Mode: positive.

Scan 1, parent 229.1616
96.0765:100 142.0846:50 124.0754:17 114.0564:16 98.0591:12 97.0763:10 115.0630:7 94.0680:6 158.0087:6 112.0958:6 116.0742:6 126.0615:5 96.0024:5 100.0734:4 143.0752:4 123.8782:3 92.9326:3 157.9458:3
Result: No formula scored well. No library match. Eluted at 1.8 min.

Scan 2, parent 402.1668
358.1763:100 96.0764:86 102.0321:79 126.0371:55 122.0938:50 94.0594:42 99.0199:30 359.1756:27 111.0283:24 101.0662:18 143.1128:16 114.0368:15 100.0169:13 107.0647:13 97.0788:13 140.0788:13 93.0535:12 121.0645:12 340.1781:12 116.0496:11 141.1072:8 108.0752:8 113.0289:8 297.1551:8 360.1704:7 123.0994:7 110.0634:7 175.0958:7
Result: Neutral losses: CO2 to 358.1763. Small ions: 121.0645 C8H9O+, 116.0496 C8H6N+, 93.0535 C3H9O3+. No formula scored well. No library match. Eluted at 2.6 min.

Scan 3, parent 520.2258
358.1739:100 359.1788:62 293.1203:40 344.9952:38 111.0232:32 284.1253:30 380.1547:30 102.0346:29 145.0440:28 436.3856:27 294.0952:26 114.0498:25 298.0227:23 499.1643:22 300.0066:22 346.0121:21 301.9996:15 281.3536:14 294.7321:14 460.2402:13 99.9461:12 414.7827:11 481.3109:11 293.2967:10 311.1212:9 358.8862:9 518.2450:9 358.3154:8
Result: Neutral losses: C6H10O5 to 358.1739. Fragment formulas: 359.1788 C19H28NaO5+, 358.1739 C22H25NNaO2+, 294.0952 C14H16NO6+. Tentative composition C28H35NNaO7+. Eluted at 2.8 min.

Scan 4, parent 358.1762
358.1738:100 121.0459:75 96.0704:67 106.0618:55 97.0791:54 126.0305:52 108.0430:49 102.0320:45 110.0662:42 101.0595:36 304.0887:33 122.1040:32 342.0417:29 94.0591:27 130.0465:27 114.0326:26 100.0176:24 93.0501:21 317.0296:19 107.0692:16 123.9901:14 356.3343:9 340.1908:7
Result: Small ions: 107.0692 C4H11O3+, 101.0595 C5H9O2+. No formula scored well. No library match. Eluted at 3.0 min.

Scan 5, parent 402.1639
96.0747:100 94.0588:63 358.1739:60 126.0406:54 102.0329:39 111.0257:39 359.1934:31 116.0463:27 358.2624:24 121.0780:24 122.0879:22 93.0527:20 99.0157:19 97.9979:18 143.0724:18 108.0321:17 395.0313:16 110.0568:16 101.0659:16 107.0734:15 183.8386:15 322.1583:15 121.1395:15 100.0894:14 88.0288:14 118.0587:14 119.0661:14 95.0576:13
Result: Neutral losses: CO2 to 358.1739. Small ions: 102.0329 C7H4N+. No formula scored well. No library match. Eluted at 3.1 min.

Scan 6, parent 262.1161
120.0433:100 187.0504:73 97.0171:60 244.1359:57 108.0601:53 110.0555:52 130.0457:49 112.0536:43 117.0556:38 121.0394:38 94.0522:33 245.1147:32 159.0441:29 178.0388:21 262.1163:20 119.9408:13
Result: Tentative composition C13H16N3O3+. This scan alone may not settle the call. Eluted at 5.1 min.

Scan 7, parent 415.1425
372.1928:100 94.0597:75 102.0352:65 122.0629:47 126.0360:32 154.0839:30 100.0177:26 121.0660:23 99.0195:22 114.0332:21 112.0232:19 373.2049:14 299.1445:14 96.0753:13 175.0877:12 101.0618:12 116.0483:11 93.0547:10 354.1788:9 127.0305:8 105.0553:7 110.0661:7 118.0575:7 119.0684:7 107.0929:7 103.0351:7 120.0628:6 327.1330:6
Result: Small ions: 116.0483 C8H6N+, 93.0547 C3H9O3+. No formula scored well. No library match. Eluted at 5.1 min.

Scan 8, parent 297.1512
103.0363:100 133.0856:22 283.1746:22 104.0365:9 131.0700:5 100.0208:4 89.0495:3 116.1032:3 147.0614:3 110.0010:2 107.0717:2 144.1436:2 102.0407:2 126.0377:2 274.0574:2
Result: Small ions: 133.0856 C6H13O3+, 131.0700 C6H11O3+. Often a marker: 133.0856 (polyethylene glycol unit); isomers are possible. No formula scored well. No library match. Eluted at 5.3 min.

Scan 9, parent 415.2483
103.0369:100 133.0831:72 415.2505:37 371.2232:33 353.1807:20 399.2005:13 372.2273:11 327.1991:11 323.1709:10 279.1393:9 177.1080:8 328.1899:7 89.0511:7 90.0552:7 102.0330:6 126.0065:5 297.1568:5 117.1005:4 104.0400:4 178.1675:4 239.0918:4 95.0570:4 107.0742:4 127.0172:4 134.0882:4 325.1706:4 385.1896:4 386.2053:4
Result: Small ions: 102.0330 C7H4N+, 90.0552 C3H8NO2+. No formula scored well. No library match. Eluted at 5.8 min.

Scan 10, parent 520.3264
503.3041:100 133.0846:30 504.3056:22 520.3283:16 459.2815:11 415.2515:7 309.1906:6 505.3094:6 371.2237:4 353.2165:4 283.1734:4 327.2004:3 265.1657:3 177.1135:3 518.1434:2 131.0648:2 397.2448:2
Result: [M+NH4]+ of C22H46O12, probably undecaethylene glycol, OCCOCCOCCOCCOCCOCCOCCOCCOCCOCCOCCO. Class: Organooxygen compounds. Eluted at 6.0 min.
Chance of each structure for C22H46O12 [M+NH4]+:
undecaethylene glycol, OCCOCCOCCOCCOCCOCCOCCOCCOCCOCCOCCO (83%)
none of these (17%)

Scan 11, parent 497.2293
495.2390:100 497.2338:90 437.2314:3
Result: Tentative composition C29H34FO6+. Eluted at 6.1 min.

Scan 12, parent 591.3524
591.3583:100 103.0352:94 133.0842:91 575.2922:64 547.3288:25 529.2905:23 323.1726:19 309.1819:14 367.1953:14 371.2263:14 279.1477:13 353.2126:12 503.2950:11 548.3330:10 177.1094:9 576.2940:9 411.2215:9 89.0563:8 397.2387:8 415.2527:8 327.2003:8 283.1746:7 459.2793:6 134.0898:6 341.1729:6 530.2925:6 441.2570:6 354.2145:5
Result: Tentative composition C26H55O14+. Eluted at 6.3 min.

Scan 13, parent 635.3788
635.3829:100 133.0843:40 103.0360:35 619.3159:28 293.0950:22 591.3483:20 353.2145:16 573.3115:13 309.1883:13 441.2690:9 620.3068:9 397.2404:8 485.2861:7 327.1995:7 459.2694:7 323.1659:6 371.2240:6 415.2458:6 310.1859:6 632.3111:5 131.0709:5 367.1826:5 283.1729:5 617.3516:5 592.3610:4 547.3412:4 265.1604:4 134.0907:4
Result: The ion is C28H59O15+. Another ion of the same compound would help confirm this. Eluted at 6.3 min.

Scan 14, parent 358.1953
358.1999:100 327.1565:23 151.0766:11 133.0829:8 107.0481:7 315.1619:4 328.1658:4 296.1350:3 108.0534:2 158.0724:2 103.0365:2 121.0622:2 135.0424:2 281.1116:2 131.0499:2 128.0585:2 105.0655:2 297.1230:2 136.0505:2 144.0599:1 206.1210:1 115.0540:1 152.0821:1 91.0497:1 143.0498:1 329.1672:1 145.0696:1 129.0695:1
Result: Peaks explained: 327.1565 C20H23O4+, 107.0481 C7H7O+. Tentative composition C21H28NO4+. Eluted at 6.5 min.

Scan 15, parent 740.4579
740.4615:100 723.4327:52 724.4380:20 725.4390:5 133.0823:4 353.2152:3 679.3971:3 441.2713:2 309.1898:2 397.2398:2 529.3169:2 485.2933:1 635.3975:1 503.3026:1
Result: Neutral losses: NH3 to 723.4327. Tentatively HO-PEG16-OH, OCCOCCOCCOCCOCCOCCOCCOCCOCCOCCOCCOCCOCCOCCOCCOCCO (C32H66O17, [M+NH4]+). Eluted at 6.5 min.
Chance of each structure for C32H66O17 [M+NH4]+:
HO-PEG16-OH, OCCOCCOCCOCCOCCOCCOCCOCCOCCOCCOCCOCCOCCOCCOCCOCCO (51%)
none of these (49%)

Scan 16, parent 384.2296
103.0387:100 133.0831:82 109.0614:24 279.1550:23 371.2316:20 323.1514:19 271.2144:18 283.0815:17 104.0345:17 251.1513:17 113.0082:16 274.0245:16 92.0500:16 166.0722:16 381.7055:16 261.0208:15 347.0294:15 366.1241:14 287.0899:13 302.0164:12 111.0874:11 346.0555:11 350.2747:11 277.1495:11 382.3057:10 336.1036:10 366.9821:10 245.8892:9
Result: Small ions: 104.0345 C3H6NO3+, 103.0387 C4H7O3+. No formula scored well. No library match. Eluted at 6.7 min.

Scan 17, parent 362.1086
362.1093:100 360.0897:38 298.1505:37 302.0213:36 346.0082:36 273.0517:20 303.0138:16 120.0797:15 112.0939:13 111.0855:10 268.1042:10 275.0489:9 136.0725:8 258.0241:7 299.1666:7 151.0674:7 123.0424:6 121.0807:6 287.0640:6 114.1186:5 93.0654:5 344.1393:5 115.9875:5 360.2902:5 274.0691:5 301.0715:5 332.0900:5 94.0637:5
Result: Small ions: 120.0797 C8H10N+. Often a marker: 120.0797 (phenylalanine immonium); isomers are possible. No formula scored well. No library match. Eluted at 7.2 min.

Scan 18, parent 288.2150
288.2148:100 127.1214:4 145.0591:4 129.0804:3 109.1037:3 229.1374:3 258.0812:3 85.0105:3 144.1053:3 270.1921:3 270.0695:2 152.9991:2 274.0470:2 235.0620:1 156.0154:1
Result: Small ions: 127.1214 C7H15N2+. No formula scored well. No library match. Eluted at 7.2 min.

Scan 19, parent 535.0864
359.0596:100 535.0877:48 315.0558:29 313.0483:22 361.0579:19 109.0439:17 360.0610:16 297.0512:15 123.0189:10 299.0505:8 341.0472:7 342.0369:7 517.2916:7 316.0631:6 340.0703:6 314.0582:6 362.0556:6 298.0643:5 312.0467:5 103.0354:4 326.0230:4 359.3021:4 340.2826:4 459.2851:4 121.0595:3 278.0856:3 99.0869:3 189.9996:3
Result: Peaks explained: 314.0582 C14H14ClFNO4+, 109.0439 C7H6F+. Tentative composition C24H21ClFN2O9+. Eluted at 7.3 min.

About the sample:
Source: Homo sapiens
Instrument: micrOTOF-Q II
Study design: Cells infected with SARS-CoV-2 are studied by metabolomics and lipidomics using HPLC-MS to find biomarkers of the inflammatory condition.
Study: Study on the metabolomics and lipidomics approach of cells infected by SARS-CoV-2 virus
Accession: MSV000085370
